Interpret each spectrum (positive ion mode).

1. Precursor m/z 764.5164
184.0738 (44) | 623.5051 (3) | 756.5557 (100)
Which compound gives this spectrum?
The ion is C43H75NO8P+. Much of the strong signal is not assigned to this ion. Retention time: 6.1 min.

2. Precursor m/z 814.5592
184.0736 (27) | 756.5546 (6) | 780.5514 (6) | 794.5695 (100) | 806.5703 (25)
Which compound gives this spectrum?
Tentative composition C44H81NO10P+. Much of the strong signal is not assigned to this ion. Retention time: 6.1 min.

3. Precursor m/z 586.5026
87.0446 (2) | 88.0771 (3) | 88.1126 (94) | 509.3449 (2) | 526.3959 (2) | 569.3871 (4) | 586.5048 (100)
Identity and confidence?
Low-mass fragments fit 88.1126 C5H14N+. Candidate ion formulas, none certain: C34H68NO6+ 0.68. Retention time: 6.0 min.

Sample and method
Sample origin: Mus musculus
Study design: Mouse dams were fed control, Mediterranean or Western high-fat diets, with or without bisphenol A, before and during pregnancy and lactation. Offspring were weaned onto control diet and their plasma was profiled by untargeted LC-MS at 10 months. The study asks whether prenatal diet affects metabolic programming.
This injection: time: 10 months; material: plasma; treatment: maternal Western diet plus BPA
Study: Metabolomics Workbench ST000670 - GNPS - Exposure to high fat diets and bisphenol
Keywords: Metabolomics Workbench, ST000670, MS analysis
